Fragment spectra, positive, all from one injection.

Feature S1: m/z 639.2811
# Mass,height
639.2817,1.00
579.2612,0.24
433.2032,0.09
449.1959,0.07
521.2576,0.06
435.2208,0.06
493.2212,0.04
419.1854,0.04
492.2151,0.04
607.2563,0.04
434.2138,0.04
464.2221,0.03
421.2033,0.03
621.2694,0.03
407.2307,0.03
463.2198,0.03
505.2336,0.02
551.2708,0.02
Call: Best ion formula, uncertain: C36H39N4O7+. CE 27.5.
Possible structures for C36H38N4O7 [M+H]+ (probability): CCC1=C(C)C2=NC1=CC1=NC3=C(C4=NC(=CC5=NC(=C2)C(C)=C5C)C(C)C4CCC(=O)OC)C(OC)(C(=O)OC)OC(=O)C3=C1C (in silico), p=0.06; C=CC1=C(C)C2=CC3=NC(=C(C)C3=CO)C=C3NC(=C(CC(=O)OC)C4=NC(=CC1=N2)C(C)=C4C(=O)OC)C(CCC(=O)OC)C3C, p=0.04; none of these, p=0.90

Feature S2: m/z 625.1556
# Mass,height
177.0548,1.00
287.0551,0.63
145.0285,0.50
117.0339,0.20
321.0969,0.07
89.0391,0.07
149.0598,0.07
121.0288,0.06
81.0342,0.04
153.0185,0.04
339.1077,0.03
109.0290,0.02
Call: [M+H]+ of C31H28O14; a weak lead is COc1cc(C=CC(=O)OCC2OC(Oc3cc(O)c4c(=O)cc(-c5ccc(O)c(O)c5)oc4c3)C(O)C(O)C2O)ccc1O or something close to it. Class: Flavonoids. CE 27.5.
Possible structures for C31H28O14 [M+H]+ (probability): COc1cc(C=CC(=O)OCC2OC(Oc3cc(O)c4c(=O)cc(-c5ccc(O)c(O)c5)oc4c3)C(O)C(O)C2O)ccc1O, p=0.10; none of these, p=0.90

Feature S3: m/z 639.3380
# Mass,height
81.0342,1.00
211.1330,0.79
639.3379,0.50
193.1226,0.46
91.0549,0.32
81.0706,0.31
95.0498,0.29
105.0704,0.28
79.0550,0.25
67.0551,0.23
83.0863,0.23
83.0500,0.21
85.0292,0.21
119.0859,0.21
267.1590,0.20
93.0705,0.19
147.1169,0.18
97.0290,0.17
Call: Best ion formula, uncertain: C33H51O12+. CE 27.5.

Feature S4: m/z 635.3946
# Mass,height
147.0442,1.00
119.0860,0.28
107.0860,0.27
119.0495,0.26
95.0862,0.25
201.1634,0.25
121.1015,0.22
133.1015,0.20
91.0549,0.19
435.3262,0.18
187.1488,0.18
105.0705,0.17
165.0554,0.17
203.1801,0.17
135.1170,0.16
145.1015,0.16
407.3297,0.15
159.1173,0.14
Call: [M+H]+ of C39H54O7; a weak lead is 3-O-Coumaroylarjunolic acid, CC1(C)CCC2(C(=O)O)CCC3(C)C(=CCC4C5(C)CC(O)C(OC(=O)C=Cc6ccc(O)cc6)C(C)(CO)C5CCC43C)C2C1 or something close to it. CE 27.5.
Possible structures for C39H54O7 [M+H]+ (probability): 3-O-trans-p-coumaroyltormentic acid, CC1CCC2(C(=O)O)CCC3(C)C(=CCC4C5(C)CC(O)C(OC(=O)C=Cc6ccc(O)cc6)C(C)(C)C5CCC43C)C2C1(C)O, p=0.17; 3-O-Coumaroylarjunolic acid, CC1(C)CCC2(C(=O)O)CCC3(C)C(=CCC4C5(C)CC(O)C(OC(=O)C=Cc6ccc(O)cc6)C(C)(CO)C5CCC43C)C2C1, p=0.04; CC1(C)CCC2(C(=O)O)CCC3(C)C(=CCC4C5(C)CC(O)C(O)C(C)(COC(=O)C=Cc6ccc(O)cc6)C5CCC43C)C2C1, p=0.04; 3-O-Coumaroylasiatic acid, CC1CCC2(C(=O)O)CCC3(C)C(=CCC4C5(C)CC(O)C(OC(=O)C=Cc6ccc(O)cc6)C(C)(CO)C5CCC43C)C2C1C, p=0.03; none of these, p=0.72

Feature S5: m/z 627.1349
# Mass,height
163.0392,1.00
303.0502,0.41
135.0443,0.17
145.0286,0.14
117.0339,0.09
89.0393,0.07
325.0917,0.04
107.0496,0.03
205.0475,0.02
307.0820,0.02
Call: [M+H]+ of C30H26O15; a weak lead is O=C(C=Cc1ccc(O)c(O)c1)OCC1OC(Oc2ccc(-c3oc4cc(O)cc(O)c4c(=O)c3O)cc2O)C(O)C(O)C1O or something close to it. Class: Flavonoids. CE 27.5.

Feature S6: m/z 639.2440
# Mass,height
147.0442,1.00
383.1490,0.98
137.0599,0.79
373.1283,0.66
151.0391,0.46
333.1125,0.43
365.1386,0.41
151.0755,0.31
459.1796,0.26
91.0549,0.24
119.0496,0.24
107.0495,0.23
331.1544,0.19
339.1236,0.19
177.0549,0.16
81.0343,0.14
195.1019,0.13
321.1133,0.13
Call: Best ion formula, uncertain: C34H39O12+. CE 27.5.

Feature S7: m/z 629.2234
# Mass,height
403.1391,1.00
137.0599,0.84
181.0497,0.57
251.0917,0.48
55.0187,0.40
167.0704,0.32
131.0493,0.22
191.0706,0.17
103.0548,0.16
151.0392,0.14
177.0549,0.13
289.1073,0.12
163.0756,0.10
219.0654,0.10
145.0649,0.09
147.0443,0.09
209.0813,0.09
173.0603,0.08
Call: Likely formula C32H36O13 ([M+H]+, ion C32H37O13+). CE 27.5.
Possible structures for C32H36O13 [M+H]+ (probability): COc1cc(C2OCC3(O)C(c4cc(OC)c(OC(CO)C(=O)c5cc(OC)c(O)c(OC)c5)c(OC)c4)OCC23)ccc1O (in silico), p=0.13; none of these, p=0.87

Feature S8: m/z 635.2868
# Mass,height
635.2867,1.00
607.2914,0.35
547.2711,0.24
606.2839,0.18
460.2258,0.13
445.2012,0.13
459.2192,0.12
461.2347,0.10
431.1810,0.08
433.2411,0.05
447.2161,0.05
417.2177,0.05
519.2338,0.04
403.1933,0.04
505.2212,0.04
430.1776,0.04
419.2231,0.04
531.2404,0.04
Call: Likely formula C37H38N4O6 ([M+H]+, ion C37H39N4O6+). CE 27.5.

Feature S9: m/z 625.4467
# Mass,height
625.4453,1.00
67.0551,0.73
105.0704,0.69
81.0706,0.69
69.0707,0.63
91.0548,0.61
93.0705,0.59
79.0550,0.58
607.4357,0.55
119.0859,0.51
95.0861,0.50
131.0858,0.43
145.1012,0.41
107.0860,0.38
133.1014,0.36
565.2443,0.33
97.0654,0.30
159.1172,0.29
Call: Best ion formula, uncertain: C39H61O6+. CE 27.5.

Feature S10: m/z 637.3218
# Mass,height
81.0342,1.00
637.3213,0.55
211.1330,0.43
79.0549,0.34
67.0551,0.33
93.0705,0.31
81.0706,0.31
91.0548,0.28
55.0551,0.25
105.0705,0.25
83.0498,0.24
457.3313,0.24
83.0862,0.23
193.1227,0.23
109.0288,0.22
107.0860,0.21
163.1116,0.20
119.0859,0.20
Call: Best ion formula, uncertain: C33H49O12+. CE 27.5.

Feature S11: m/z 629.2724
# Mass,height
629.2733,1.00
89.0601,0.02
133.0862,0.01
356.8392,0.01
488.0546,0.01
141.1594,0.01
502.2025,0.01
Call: Fragments with one fitting formula: 133.0862 C6H13O3+, 89.0601 C4H9O2+. Often a marker: 133.0862 (polyethylene glycol unit), 89.0601 (polyethylene glycol unit); isomers are possible. CE 27.5.

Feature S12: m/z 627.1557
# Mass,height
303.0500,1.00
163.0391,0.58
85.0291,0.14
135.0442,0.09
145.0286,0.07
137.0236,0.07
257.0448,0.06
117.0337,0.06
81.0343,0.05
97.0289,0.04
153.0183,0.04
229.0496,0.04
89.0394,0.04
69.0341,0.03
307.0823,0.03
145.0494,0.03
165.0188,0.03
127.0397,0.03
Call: [M+H]+ of C27H30O17; probably Quercetin 3-O-sophoroside, O=c1c(OC2OC(CO)C(O)C(O)C2OC2OC(CO)C(O)C(O)C2O)c(-c2ccc(O)c(O)c2)oc2cc(O)cc(O)c12 or a near isomer. Class: Flavonoids. CE 27.5.
Possible structures for C27H30O17 [M+H]+ (probability): q-Gal-glu, O=c1c(OC2OC(CO)C(O)C(O)C2O)c(-c2ccc(O)c(O)c2)oc2cc(OC3OC(CO)C(O)C(O)C3O)cc(O)c12, p=0.24; Quercetin 3-gentiobioside, O=c1c(OC2OC(COC3OC(CO)C(O)C(O)C3O)C(O)C(O)C2O)c(-c2ccc(O)c(O)c2)oc2cc(O)cc(O)c12, p=0.07; Quercetin 3-O-sophoroside, O=c1c(OC2OC(CO)C(O)C(O)C2OC2OC(CO)C(O)C(O)C2O)c(-c2ccc(O)c(O)c2)oc2cc(O)cc(O)c12, p=0.07; Quercetin-3,4'-O-di-beta-glucoside, O=c1c(OC2OC(CO)C(O)C(O)C2O)c(-c2ccc(OC3OC(CO)C(O)C(O)C3O)c(O)c2)oc2cc(O)cc(O)c12, p=0.04; Quercetin 3-beta-laminaribioside, O=c1c(OC2OC(CO)C(O)C(OC3OC(CO)C(O)C(O)C3O)C2O)c(-c2ccc(O)c(O)c2)oc2cc(O)cc(O)c12, p=0.04; none of these, p=0.54

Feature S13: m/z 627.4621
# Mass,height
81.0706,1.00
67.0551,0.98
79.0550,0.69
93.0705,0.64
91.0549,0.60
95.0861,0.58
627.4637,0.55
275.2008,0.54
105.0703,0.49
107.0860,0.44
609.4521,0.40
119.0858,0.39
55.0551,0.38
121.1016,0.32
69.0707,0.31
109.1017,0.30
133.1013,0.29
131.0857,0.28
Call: Best ion formula, uncertain: C39H63O6+. CE 27.5.

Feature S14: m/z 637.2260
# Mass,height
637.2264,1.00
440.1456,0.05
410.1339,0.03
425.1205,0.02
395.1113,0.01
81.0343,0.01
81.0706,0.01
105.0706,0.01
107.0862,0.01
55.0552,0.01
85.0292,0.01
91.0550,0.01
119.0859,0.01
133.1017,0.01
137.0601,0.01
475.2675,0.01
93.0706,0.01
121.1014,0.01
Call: Best ion formula, uncertain: C32H38NaO12+. CE 27.5.

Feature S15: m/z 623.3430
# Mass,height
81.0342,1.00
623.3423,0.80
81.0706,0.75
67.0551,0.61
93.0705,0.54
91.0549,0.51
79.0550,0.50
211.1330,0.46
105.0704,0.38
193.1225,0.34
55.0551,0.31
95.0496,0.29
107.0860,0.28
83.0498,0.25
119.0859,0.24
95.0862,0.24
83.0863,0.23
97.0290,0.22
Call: Best ion formula, uncertain: C33H51O11+. CE 27.5.

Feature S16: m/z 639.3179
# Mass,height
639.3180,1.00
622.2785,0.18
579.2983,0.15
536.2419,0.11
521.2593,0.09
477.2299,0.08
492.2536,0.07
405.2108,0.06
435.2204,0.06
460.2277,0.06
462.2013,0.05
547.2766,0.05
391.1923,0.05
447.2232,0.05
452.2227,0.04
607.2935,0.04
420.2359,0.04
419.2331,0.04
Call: Likely formula C37H42N4O6 ([M+H]+, ion C37H43N4O6+). Class: Tetrapyrroles and derivatives. CE 27.5.
Possible structures for C37H42N4O6 [M+H]+ (probability): C=Cc1c(C)c2cc3nc(c(CC(=O)OC)c4nc(cc5[nH]c(cc1[nH]2)c(C)c5CC)C(C)=C4C(=O)OC)C(CCC(=O)OC)C3C, p=0.30; CCC1=C(C)c2cc3[nH]c(cc4nc(c5c6[nH]c(cc1n2)c(C)c6=C(O)C5(C)C(=O)OC)C(CCC(=O)OC)C4C)c(C)c3=C(C)O, p=0.05; none of these, p=0.65

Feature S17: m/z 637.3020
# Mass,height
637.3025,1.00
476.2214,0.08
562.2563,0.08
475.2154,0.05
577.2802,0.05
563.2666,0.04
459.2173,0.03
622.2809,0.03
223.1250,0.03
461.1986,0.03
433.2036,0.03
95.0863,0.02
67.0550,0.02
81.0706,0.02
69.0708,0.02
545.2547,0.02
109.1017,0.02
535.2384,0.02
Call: Likely formula C37H40N4O6 ([M+H]+, ion C37H41N4O6+). Class: Tetrapyrroles and derivatives. CE 27.5.

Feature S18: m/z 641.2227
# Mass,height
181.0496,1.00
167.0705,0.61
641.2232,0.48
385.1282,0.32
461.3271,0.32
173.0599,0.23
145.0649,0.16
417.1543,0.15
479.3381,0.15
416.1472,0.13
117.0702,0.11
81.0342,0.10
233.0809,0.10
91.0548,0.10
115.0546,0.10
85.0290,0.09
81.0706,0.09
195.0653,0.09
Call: Likely formula C33H36O13 ([M+H]+, ion C33H37O13+). Class: Furanoid lignans. CE 27.5.

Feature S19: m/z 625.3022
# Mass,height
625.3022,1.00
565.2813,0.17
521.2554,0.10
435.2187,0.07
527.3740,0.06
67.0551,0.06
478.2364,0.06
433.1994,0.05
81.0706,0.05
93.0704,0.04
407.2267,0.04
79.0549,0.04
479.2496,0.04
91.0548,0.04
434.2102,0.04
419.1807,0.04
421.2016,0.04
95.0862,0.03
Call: Precursor loses C2H4O2 to 565.2813. Fragments with one fitting formula: 95.0862 C7H11+, 93.0704 C7H9+, 91.0548 C7H7+, 81.0706 C6H9+, 79.0549 C6H7+. Often a marker: 91.0548 (benzyl or tropylium); isomers are possible. CE 27.5.

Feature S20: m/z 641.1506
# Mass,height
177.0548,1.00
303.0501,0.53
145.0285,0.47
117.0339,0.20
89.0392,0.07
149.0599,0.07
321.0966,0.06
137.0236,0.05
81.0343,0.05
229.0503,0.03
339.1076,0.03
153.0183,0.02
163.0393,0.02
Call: [M+H]+ of C31H28O15; a weak lead is Quercetin-3-O-(6"-feruloyl)-.beta.-galactopyranoside, COc1cc(C=CC(=O)OCC2OC(Oc3c(-c4ccc(O)c(O)c4)oc4cc(O)cc(O)c4c3=O)C(O)C(O)C2O)ccc1O or something close to it. Class: Flavonoids. CE 27.5.
Possible structures for C31H28O15 [M+H]+ (probability): Quercetin-3-O-(6"-feruloyl)-.beta.-galactopyranoside, COc1cc(C=CC(=O)OCC2OC(Oc3c(-c4ccc(O)c(O)c4)oc4cc(O)cc(O)c4c3=O)C(O)C(O)C2O)ccc1O, p=0.15; none of these, p=0.85

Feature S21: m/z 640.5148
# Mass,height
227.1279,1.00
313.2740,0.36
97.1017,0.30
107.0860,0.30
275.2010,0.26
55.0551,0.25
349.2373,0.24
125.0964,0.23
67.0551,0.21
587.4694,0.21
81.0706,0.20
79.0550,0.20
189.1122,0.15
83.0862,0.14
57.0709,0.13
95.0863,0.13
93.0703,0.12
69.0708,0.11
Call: Best ion formula, uncertain: C37H70NO7+. CE 27.5.

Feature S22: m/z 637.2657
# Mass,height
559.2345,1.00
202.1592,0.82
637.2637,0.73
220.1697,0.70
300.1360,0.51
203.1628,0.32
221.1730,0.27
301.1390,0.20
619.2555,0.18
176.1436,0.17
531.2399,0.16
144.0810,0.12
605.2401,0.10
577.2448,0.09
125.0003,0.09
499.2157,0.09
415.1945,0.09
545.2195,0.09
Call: Likely formula C36H36N4O7 ([M+H]+, ion C36H37N4O7+). Class: Tetrapyrroles and derivatives. CE 27.5.
Possible structures for C36H36N4O7 [M+H]+ (probability): C=Cc1c(C)c2cc3nc(c4c5[nH]c(cc6nc(cc1[nH]2)C(C)=C6CC)c(C)c5C(=O)OC4(O)C(=O)OC)C(CCC(=O)OC)=C3C (in silico), p=0.08; C=CC1=C(C)c2cc3nc(cc4[nH]c(cc5[nH]c(cc1n2)c(CO)c5CCC(=O)O)c(CCC(=O)O)c4C)C(COC(C)=O)=C3C=C (in silico), p=0.03; none of these, p=0.89

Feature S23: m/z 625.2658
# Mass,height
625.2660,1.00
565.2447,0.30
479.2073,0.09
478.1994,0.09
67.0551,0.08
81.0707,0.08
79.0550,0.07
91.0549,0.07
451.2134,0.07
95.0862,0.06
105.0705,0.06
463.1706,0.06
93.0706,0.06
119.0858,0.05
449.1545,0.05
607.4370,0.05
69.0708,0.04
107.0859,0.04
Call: Likely formula C35H36N4O7 ([M+H]+, ion C35H37N4O7+). CE 27.5.
Possible structures for C35H36N4O7 [M+H]+ (probability): CC1=C(CCC(=O)O)C2=CC3=NC(=Cc4[nH]c(c(=C(C)O)c4C)=CC4=NC(=CC1=N2)C(CCC(=O)O)=C4C)C(C)=C3CCC(=O)O, p=0.11; none of these, p=0.89

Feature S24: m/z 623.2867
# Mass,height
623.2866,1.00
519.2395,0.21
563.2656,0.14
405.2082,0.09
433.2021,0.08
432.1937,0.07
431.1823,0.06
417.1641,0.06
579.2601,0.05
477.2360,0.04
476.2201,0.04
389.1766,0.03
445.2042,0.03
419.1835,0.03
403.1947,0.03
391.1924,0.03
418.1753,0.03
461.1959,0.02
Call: Best ion formula, uncertain: C36H39N4O6+. CE 27.5.

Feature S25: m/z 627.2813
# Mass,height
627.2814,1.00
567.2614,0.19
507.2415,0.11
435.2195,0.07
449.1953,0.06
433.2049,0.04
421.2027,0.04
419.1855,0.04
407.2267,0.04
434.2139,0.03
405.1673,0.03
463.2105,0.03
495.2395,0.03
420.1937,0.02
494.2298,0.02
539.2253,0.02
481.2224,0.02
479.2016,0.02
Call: Likely formula C35H38N4O7 ([M+H]+, ion C35H39N4O7+). Class: Tetrapyrroles and derivatives. CE 27.5.
Possible structures for C35H38N4O7 [M+H]+ (probability): CCC1c2cc3[nH]c4c(c3C)C(=O)C(O)(C(=O)OC)c4c3nc(cc4[nH]c(cc(n2)C1C)c(C(C)=O)c4C)C(C)C3CCC(=O)O, p=0.29; CC(=O)c1c(C)c2[nH]c1=Cc1[nH]c(c(CCC(=O)O)c1C)C=c1[nH]c(c(CCC(=O)O)c1C)=Cc1[nH]c(c(C)c1CCC(=O)O)C=2 (in silico), p=0.03; none of these, p=0.68

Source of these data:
Source given for the study: Rosa multiflora
Acquired on: Q Exactive
Data set: Reference metabolome of Rosa multiflora, several tissues, redundant spectra removed
